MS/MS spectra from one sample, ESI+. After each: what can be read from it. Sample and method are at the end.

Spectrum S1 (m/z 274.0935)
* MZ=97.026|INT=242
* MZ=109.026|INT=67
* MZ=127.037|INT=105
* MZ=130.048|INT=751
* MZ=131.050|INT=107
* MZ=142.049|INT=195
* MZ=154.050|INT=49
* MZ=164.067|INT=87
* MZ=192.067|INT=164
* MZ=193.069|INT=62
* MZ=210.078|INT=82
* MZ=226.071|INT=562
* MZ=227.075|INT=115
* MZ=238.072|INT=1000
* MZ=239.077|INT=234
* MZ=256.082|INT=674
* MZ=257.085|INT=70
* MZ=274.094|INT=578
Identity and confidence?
Tentative composition C11H16NO7+. (p = 0.72). RT 19 s.
Peaks:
109.026 = C6H5O2+
127.037 = C6H7O3+
130.048 = C5H8NO3+
142.049 = C6H8NO3+
154.050 = C7H8NO3+
226.071 = C10H12NO5+
238.072 = C11H12NO5+
256.082 = C11H14NO6+
274.094 = C11H16NO7+ (precursor)

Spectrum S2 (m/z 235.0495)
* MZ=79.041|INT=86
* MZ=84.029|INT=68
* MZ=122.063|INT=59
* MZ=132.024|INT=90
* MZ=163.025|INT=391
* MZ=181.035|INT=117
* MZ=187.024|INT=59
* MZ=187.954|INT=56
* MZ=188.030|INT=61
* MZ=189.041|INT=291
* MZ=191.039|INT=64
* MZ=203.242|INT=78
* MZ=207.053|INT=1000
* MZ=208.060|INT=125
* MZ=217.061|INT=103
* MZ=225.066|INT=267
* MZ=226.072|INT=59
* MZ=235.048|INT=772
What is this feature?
Likely metal adduct ion. (p = 0.86). RT 29 s.

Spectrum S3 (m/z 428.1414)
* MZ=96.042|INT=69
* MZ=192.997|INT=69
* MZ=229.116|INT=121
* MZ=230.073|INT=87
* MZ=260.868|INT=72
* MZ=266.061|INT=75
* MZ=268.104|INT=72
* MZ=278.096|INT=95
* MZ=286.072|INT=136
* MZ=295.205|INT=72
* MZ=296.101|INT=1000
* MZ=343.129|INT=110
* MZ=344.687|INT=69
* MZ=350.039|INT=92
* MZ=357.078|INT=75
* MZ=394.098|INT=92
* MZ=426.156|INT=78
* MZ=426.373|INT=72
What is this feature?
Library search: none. Ranked ion formulas (unconfirmed): C20H27KN3O3S+ (71% of fragment height). Top candidate: [M+K]+ of C20H27N3O3S. Assuming C20H27KN3O3S+: peaks explained: 394.098 C19H21KN3O2S+, 296.101 C16H19KNO2+, 266.061 C11H17KNO2S+, 96.042 C5H6NO+. RT 31 s.

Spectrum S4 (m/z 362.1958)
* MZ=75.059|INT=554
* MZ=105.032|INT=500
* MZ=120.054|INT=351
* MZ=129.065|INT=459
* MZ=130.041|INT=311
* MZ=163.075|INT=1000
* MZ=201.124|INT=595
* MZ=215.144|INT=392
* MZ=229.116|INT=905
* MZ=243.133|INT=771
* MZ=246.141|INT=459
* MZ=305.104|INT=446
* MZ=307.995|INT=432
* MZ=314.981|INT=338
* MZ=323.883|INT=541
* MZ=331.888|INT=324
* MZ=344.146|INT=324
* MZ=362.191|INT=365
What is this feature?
Tentative composition C20H28NO5+. Some main peaks are unassigned, so the spectrum may be mixed. RT 43 s.

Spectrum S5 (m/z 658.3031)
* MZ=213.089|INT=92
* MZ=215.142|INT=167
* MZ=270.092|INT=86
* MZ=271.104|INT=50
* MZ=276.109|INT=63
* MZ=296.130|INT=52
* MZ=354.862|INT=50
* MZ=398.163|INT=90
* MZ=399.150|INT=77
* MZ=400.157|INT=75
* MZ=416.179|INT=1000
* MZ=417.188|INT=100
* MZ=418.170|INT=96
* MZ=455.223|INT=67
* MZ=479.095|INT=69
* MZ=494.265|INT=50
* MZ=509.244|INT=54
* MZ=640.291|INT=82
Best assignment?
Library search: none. Ranked ion formulas (unconfirmed): C31H48NO14+ (85% of fragment height); C31H49NO12P+ (85% of fragment height). RT 126 s.

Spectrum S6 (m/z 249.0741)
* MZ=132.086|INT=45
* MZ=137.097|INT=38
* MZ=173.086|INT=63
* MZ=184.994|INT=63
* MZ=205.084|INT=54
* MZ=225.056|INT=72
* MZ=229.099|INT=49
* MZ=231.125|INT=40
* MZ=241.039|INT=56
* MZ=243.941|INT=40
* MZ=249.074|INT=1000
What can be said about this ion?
Tentative composition C13H13O5+. A better scan would help confirm this. RT 152 s.

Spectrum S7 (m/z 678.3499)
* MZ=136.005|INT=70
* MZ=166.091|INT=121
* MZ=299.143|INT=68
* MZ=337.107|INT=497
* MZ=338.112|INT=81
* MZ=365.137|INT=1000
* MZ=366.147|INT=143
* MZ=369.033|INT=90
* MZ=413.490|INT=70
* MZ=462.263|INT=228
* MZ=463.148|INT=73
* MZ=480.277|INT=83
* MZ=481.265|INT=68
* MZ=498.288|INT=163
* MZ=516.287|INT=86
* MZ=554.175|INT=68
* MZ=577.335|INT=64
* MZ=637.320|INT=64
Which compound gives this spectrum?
Tentative composition C32H56NO12S+. This spectrum alone may not be enough to confirm it. (p = 0.71). RT 184 s.
Peaks:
136.005 = C3H6NO3S+
637.320 = C30H53O12S+

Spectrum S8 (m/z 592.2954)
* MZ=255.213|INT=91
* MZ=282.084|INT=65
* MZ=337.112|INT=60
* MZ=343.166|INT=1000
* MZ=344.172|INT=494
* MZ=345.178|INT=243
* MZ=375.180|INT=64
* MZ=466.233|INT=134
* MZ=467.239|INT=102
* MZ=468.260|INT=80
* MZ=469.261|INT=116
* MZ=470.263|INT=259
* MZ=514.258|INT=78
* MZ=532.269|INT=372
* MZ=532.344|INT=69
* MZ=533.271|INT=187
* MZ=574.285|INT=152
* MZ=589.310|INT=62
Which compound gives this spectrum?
Likely formula C29H47NO8S ([M+Na]+, ion C29H47NNaO8S+). Likely class: Steroids and steroid derivatives. Another ion of the same compound would help confirm this. (p = 0.79). RT 185 s.
Peaks:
255.213 = C16H31S+
343.166 = C19H28NaO2S+

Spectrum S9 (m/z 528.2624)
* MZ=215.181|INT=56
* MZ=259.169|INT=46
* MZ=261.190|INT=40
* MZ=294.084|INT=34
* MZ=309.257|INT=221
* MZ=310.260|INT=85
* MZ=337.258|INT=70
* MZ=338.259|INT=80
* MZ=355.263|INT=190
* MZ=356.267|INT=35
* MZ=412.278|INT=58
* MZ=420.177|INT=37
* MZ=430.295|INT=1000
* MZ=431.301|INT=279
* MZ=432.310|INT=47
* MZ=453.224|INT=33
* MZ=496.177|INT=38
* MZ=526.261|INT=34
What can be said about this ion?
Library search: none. Ranked ion formulas (unconfirmed): C26H42NO8S+ (85% of fragment height). RT 192 s.

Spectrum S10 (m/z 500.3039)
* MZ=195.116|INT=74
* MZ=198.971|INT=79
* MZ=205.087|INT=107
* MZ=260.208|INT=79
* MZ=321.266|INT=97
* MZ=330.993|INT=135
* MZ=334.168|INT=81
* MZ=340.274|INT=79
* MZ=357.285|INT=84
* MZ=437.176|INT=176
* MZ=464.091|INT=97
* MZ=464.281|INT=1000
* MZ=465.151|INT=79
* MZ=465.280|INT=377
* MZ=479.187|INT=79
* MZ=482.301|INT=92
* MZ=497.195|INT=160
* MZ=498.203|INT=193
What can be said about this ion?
Tentative composition C26H46NO6S+. Likely class: Steroids and steroid derivatives. (p = 0.84). RT 210 s.
Peaks:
195.116 = C15H15+
334.168 = C15H28NO5S+
464.281 = C26H42NO4S+
Candidates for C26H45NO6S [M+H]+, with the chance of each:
Taurodeoxycholic acid, CC(CCC(=O)NCCS(=O)(=O)O)C1CCC2C3CCC4CC(O)CCC4(C)C3CC(O)C12C (28%)
something else (72%)

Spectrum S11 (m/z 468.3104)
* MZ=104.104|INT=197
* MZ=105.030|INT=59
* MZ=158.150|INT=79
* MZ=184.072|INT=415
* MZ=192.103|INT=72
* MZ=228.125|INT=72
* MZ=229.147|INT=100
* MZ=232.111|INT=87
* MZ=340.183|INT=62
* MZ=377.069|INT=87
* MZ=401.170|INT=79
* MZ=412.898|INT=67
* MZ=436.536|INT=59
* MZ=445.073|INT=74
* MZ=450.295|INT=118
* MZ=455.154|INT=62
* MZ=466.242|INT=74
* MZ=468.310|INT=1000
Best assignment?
Tentative composition C22H47NO7P+. RT 242 s.

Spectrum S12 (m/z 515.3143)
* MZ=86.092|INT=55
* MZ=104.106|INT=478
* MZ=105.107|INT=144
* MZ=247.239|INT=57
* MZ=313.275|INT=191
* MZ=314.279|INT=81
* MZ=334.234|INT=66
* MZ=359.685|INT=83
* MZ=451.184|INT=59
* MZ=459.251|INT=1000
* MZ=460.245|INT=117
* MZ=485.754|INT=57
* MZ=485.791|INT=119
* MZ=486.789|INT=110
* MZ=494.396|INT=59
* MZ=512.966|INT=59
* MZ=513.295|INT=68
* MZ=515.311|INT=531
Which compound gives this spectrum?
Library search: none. No confident formula. Mass differences fit C4H8 to 459.251. Low-mass fragments fit 104.106 C5H14NO+. RT 264 s.

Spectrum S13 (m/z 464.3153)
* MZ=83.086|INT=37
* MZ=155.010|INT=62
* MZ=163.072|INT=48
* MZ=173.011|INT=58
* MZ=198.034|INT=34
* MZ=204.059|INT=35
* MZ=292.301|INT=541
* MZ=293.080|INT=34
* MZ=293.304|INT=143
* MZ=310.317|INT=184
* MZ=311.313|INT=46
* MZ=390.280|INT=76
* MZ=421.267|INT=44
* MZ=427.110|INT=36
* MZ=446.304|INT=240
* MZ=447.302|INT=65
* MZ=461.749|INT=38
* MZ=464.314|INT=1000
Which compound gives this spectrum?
Likely the lipid LPE O-18:2 (C23H46NO6P, [M+H]+). (p = 0.76). RT 273 s.
Peaks:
83.086 = C6H11+
155.010 = C3H8O5P+
292.301 = C20H38N+
421.267 = C21H42O6P+
446.304 = C23H45NO5P+
464.314 = C23H47NO6P+ (precursor)

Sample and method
Species: Homo sapiens
Mass spectrometer: maXis
Clinical group: healthy
Material: feces
Dataset: DrugMetabolism
